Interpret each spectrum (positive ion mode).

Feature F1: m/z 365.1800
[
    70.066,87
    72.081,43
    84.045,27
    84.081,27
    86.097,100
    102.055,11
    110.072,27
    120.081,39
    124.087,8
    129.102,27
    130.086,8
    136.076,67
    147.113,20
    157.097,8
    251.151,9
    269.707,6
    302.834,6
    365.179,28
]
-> Fragments with one fitting formula: 147.113 C6H15N2O2+, 136.076 C8H10NO+, 124.087 C6H10N3+, 120.081 C8H10N+, 110.072 C5H8N3+, 102.055 C4H8NO2+, 86.097 C5H12N+, 84.081 C5H10N+, 84.045 C4H6NO+, 72.081 C4H10N+, 70.066 C4H8N+. Eluted at 38 s.

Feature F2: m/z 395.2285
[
    70.066,14 <C4H8N+>
    72.081,73 <C4H10N+>
    74.060,13 <C3H8NO+>
    84.045,9 <C4H6NO+>
    84.081,44 <C5H10N+>
    86.097,56 <C5H12N+>
    102.055,11 <C4H8NO2+>
    120.081,100 <C8H10N+>
    129.102,38 <C6H13N2O+>
    130.087,15 <C6H12NO2+>
    136.076,30 <C8H10NO+>
    147.113,16 <C6H15N2O2+>
    169.061,30 <C7H9N2O3+>
    186.123,8
    219.150,9 <C13H19N2O+>
    221.130,8 <C12H17N2O2+>
    361.774,8
    395.228,51 <C19H31N4O5+ (precursor)>
]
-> Ion C19H31N4O5+, likely [M+H]+ of C19H30N4O5; structure open. Class: Polypeptides. Estimated probability 0.89. Eluted at 39 s.
Ranked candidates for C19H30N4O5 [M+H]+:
- FTK, CC(O)C(NC(=O)C(N)Cc1ccccc1)C(=O)NC(CCCCN)C(=O)O: 11%
- threonylphenylalanyllysine, CC(O)C(N)C(=O)NC(Cc1ccccc1)C(=O)NC(CCCCN)C(=O)O: 5%
- other: 84%

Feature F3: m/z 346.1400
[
    70.066,29 <C4H8N+>
    72.081,55 <C4H10N+>
    84.081,14 <C5H10N+>
    86.097,100 <C5H12N+>
    118.086,8 <C5H12NO2+>
    120.081,18 <C8H10N+>
    129.103,14 <C6H13N2O+>
    130.087,7 <C6H12NO2+>
    136.076,15 <C8H10NO+>
    147.113,6 <C6H15N2O2+>
    169.134,8 <C9H17N2O+>
    175.119,7
    199.069,45 <C6H12N2NaO4+>
    199.182,28 <C11H23N2O+>
    201.124,7 <C9H17N2O3+>
    229.119,7 <C10H17N2O4+>
    285.099,7
    346.142,29 <C12H25N3NaO5S+ (precursor)>
]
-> Tentative composition C12H25N3NaO5S+. Another ion of the same compound would help confirm this. Estimated probability 0.59. Eluted at 40 s.

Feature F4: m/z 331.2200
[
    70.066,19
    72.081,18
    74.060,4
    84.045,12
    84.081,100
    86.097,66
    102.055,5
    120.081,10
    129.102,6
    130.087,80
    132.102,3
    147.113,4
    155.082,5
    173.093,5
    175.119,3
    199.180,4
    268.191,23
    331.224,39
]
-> Fragments with one fitting formula: 130.087 C6H12NO2+, 120.081 C8H10N+, 86.097 C5H12N+, 84.081 C5H10N+, 84.045 C4H6NO+, 72.081 C4H10N+, 70.066 C4H8N+. Eluted at 42 s.

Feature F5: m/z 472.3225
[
    70.066,51 <C4H8N+>
    72.081,31 <C4H10N+>
    84.081,24 <C5H10N+>
    86.097,100 <C5H12N+>
    110.071,49 <C5H8N3+>
    116.071,10 <C5H10NO2+>
    129.103,21 <C6H13N2O+>
    130.086,12 <C6H12NO2+>
    156.113,13 <C7H14N3O+>
    157.134,24 <C8H17N2O+>
    175.119,31 <C6H15N4O2+>
    178.074,12 <C7H8N5O+>
    181.109,11 <C8H13N4O+>
    185.165,23 <C10H21N2O+>
    209.104,27 <C9H13N4O2+>
    213.160,9 <C11H21N2O2+>
    271.178,9
    472.325,65 <C21H42N7O5+ (precursor)>
]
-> Ion C21H42N7O5+, likely [M+H]+ of C21H41N7O5; structure open. Class: Polypeptides. A better scan would help confirm this. Estimated probability 0.82. Eluted at 42 s.

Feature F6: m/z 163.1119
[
    55.935,6
    61.011,5
    70.906,4
    75.027,5
    80.945,8
    90.948,6
    91.054,5 <C7H7+>
    98.955,4
    103.039,5
    105.034,8 <C7H5O+>
    105.070,4
    105.935,4
    111.897,4
    116.966,24
    121.065,100 <C8H9O+>
    139.983,47
    153.067,4
    163.112,50 <C11H15O+ (precursor)>
]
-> Ion C11H15O+, likely [M+H]+ of C11H14O; structure open. Estimated probability 0.89. Eluted at 43 s.
Ranked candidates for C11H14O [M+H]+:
- 4'-Isopropylacetophenone, CC(=O)c1ccc(C(C)C)cc1: 44%
- other: 56%

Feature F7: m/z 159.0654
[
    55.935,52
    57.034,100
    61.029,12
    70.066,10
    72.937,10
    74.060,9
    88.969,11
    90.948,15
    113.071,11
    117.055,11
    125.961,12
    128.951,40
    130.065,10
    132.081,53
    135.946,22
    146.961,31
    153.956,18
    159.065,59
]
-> Tentative composition C7H11O4+. Eluted at 43 s.

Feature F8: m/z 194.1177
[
    58.066,22 <C3H8N+>
    107.049,3
    135.044,70 <C8H7O2+>
    170.914,6
    188.925,13
    194.118,100 <C11H16NO2+ (precursor)>
]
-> Tentatively (4-carboxyphenyl)methyl-trimethylazanium, C[N+](C)(C)Cc1ccc(C(=O)O)cc1 or a related isomer (C11H16NO2, [M]+). Class: Benzene and substituted derivatives. Estimated probability 0.52. Eluted at 43 s.
Ranked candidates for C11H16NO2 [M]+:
- (4-carboxyphenyl)methyl-trimethylazanium, C[N+](C)(C)Cc1ccc(C(=O)O)cc1: 43%
- (3-carboxyphenyl)methyl-trimethylazanium, C[N+](C)(C)Cc1cccc(C(=O)O)c1: 3%
- other: 54%

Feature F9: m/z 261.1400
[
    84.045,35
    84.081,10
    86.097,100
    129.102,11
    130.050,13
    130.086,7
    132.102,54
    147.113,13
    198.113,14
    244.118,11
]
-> Fragments with one fitting formula: 147.113 C6H15N2O2+, 132.102 C6H14NO2+, 130.086 C6H12NO2+, 129.102 C6H13N2O+, 86.097 C5H12N+, 84.081 C5H10N+, 84.045 C4H6NO+. Eluted at 50 s.

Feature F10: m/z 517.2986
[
    56.050,6 <C3H6N+>
    66.885,6
    70.066,10 <C4H8N+>
    72.081,33 <C4H10N+>
    84.081,8 <C5H10N+>
    86.097,100 <C5H12N+>
    129.102,13 <C6H13N2O+>
    147.077,10 <C5H11N2O3+>
    169.097,8 <C8H13N2O2+>
    175.120,7
    254.152,10
    272.159,8
    288.203,8 <C12H26N5O3+>
    299.173,7
    354.116,7
    357.381,8
]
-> Tentative composition C22H41N6O8+. A better scan would help confirm this. Estimated probability 0.73. Eluted at 50 s.

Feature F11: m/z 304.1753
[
    70.066,36 <C4H8N+>
    72.081,13 <C4H10N+>
    74.060,12 <C3H8NO+>
    84.044,12 <C4H6NO+>
    84.081,9 <C5H10N+>
    86.097,26 <C5H12N+>
    110.072,10 <C5H8N3+>
    120.081,11 <C8H10N+>
    145.097,11 <C6H13N2O2+>
    156.078,7 <C6H10N3O2+>
    175.119,12 <C6H15N4O2+>
    208.014,7
    217.134,28 <C13H17N2O+>
    222.803,7
    245.129,88 <C14H17N2O2+>
    246.134,8
    287.152,13 <C15H19N4O2+>
    304.177,100 <C15H22N5O2+ (precursor)>
]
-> Ion C15H22N5O2+, likely [M+H]+ of C15H21N5O2; structure open. Estimated probability 0.81. Eluted at 55 s.
Ranked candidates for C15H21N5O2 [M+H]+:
- N=C(N)NCCCC1NC(=O)C(Cc2ccccc2)NC1=O: 49%
- other: 51%

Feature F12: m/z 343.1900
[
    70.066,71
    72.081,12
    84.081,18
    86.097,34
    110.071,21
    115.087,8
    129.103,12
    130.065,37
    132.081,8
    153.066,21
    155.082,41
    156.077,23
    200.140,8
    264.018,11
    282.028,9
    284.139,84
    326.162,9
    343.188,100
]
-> Fragments with one fitting formula: 155.082 C7H11N2O2+, 153.066 C7H9N2O2+, 132.081 C9H10N+, 130.065 C9H8N+, 129.103 C6H13N2O+, 115.087 C5H11N2O+, 110.071 C5H8N3+, 86.097 C5H12N+, 84.081 C5H10N+, 72.081 C4H10N+, 70.066 C4H8N+. Ranked ion formulas (unconfirmed): C16H28ClN4O2+ (84% of fragment height). Eluted at 59 s.

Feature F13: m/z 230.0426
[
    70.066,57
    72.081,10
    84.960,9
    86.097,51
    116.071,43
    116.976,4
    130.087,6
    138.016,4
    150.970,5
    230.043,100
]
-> The ion is C10H9NNaO4+. Another ion of the same compound would help confirm this. Eluted at 60 s.

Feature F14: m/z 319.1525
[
    70.065,4
    84.081,4
    86.097,9 <C5H12N+>
    111.055,4 <C5H7N2O+>
    120.081,4
    188.071,17 <C11H10NO2+>
    231.077,11 <C12H11N2O3+>
    233.141,4
    250.988,19
    259.120,23 <C13H15N4O2+>
    269.000,5
    277.130,100 <C13H17N4O3+>
    277.158,4
    278.133,7
    292.962,12
    302.000,4
    302.125,60 <C14H16N5O3+>
    319.152,70 <C14H19N6O3+ (precursor)>
]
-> Tentative composition C14H19N6O3+. A better scan would help confirm this. Estimated probability 0.62. Eluted at 62 s.

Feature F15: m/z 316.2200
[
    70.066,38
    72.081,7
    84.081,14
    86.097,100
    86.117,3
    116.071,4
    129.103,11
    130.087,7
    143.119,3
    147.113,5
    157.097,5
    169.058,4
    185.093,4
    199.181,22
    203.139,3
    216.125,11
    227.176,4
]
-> Fragments with one fitting formula: 86.097 C5H12N+, 84.081 C5H10N+, 72.081 C4H10N+, 70.066 C4H8N+. Eluted at 62 s.

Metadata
Sample origin: Mus musculus
Mass spectrometer: Q Exactive
Preparation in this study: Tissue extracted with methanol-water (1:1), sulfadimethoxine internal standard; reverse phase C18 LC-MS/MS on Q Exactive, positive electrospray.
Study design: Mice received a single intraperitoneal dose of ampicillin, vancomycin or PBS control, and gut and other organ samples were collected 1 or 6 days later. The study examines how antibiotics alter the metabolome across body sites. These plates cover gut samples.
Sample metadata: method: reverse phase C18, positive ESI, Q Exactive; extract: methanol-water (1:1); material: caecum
Data set: ABX 3D Mouse Plates 1-16
